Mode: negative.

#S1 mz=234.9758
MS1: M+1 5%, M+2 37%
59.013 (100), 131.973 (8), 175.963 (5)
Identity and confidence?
Low-mass fragments fit 59.013 C2H3O2-. Formula candidates: C6H4ClN2O6-, score 0.21. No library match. Elutes at 34.3 min.

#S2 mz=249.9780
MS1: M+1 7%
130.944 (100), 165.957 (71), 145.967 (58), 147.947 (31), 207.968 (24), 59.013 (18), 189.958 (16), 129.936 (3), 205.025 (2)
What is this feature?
Likely inorganic or metal-containing ion. Elutes at 31.1 min.

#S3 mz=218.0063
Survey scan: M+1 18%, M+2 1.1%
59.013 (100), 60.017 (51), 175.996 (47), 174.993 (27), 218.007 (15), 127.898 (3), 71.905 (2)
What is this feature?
Precursor loses C2H2O to 175.996. Low-mass fragments fit 59.013 C2H3O2-. No confident formula. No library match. Elutes at 31.7 min.

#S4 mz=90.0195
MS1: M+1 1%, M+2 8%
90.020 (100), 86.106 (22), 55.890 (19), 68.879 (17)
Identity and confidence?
Tentative composition C2H4NO3-. Elutes at 28.6 min.

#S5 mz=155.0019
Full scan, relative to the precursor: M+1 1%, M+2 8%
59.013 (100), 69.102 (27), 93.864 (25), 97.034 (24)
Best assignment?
Tentative composition C3H7O5S-. Elutes at 31.4 min.
Assigned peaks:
59.013: C2H3O2- loss of CH4O3S
Ranked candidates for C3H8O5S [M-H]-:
0.06 methyl 1,2-dihydroxyethanesulfonate, COS(=O)(=O)C(O)CO
0.04 1,3-dihydroxypropane-1-sulfonic acid, O=S(=O)(O)C(O)CCO
0.90 not listed

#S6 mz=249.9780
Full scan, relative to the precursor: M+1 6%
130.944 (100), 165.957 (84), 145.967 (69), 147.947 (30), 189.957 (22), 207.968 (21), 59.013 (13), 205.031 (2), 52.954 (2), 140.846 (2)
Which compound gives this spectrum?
Likely inorganic or metal-containing ion. Elutes at 29.8 min.

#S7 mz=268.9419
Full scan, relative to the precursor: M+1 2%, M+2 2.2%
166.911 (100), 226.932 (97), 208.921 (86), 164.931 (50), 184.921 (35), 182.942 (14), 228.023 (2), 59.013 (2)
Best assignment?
Likely inorganic or metal-containing ion. Elutes at 28.2 min.

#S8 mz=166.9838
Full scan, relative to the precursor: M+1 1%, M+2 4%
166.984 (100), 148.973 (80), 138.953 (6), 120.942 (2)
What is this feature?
Likely iron adduct ion: FeC3H11O2S-. Elutes at 32.9 min.

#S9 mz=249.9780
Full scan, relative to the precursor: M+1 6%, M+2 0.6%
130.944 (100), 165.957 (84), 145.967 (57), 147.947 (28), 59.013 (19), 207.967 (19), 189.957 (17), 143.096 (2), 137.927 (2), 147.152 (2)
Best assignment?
Likely inorganic or metal-containing ion. Elutes at 32.2 min.

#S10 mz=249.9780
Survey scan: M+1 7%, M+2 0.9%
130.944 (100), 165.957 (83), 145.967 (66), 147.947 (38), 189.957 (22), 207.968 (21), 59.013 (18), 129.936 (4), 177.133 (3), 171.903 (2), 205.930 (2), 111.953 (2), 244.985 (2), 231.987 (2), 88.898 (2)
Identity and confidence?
Likely inorganic or metal-containing ion. Elutes at 30.6 min.

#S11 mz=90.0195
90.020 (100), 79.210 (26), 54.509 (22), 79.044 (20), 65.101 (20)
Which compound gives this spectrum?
Tentative composition C2H4NO3-. A better scan would help confirm this. Elutes at 32.4 min.

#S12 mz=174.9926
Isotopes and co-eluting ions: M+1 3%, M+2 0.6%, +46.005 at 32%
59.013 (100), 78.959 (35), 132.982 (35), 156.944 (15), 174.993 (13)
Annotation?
Likely inorganic or metal-containing ion. Elutes at 30.4 min.

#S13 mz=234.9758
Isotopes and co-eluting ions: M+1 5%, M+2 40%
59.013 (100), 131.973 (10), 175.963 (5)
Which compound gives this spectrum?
Low-mass fragments fit 59.013 C2H3O2-. Formula candidates: C6H4ClN2O6-, score 0.28. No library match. Elutes at 32.9 min.

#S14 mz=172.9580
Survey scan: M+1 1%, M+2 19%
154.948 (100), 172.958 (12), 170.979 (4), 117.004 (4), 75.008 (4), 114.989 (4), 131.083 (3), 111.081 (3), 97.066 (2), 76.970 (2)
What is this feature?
Likely inorganic or metal-containing ion. Elutes at 27.6 min.

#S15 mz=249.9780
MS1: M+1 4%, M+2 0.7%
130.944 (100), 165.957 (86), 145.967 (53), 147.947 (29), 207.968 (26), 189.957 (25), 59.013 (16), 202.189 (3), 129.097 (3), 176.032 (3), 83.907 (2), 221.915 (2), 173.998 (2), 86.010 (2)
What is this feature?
Likely inorganic or metal-containing ion. Elutes at 27.8 min.

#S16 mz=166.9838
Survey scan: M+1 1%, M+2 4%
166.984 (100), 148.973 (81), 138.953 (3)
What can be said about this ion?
Likely inorganic or metal-containing ion. A better scan would help confirm this. Elutes at 33.9 min.

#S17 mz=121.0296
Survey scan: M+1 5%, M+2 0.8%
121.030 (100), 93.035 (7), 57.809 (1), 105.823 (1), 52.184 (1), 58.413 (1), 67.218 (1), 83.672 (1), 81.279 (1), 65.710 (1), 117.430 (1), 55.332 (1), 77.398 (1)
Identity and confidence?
The ion is C7H5O2-. A better scan would help confirm this. Elutes at 27.4 min.

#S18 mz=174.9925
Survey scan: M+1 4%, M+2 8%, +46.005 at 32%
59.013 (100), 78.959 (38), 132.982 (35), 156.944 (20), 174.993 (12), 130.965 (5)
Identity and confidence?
Likely inorganic or metal-containing ion. Elutes at 31.3 min.

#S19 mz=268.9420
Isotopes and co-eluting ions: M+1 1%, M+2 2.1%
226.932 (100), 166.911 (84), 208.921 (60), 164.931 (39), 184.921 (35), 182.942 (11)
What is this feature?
Likely inorganic or metal-containing ion. Elutes at 27.3 min.

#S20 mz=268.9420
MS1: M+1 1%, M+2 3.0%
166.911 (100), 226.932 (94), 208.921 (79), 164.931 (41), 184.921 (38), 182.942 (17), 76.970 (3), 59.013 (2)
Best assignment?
Likely inorganic or metal-containing ion. Elutes at 29.3 min.

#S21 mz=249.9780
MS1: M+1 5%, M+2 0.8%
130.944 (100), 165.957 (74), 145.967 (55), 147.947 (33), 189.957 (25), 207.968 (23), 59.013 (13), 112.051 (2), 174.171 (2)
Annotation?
Likely inorganic or metal-containing ion. Elutes at 28.7 min.

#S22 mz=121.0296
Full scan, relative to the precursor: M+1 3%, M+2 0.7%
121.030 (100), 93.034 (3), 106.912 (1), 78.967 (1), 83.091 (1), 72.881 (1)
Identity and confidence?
Likely formula C7H6O2 ([M-H]-, ion C7H5O2-). Elutes at 29.8 min.

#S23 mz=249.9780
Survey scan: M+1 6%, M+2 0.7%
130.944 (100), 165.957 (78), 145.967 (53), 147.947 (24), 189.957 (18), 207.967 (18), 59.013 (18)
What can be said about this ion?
Likely inorganic or metal-containing ion. Elutes at 34.6 min.

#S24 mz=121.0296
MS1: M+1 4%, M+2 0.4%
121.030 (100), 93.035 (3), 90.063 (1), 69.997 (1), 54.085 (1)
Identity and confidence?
Likely formula C7H6O2 ([M-H]-, ion C7H5O2-). Elutes at 34.4 min.

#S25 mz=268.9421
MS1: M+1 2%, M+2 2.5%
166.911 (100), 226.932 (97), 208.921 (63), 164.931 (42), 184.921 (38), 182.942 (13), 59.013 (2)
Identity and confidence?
Likely inorganic or metal-containing ion. Elutes at 33.9 min.

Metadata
Organism or sample type: Mus musculus
Acquired on: Thermo Exactive Plus Orbitrap
Preparation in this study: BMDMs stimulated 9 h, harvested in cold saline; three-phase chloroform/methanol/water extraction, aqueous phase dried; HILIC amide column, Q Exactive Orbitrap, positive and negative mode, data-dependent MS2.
Time: 9 h
Treatment: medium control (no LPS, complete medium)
Method: HILIC, negative mode
Genotype: wild type
Material: bone marrow-derived macrophages
Data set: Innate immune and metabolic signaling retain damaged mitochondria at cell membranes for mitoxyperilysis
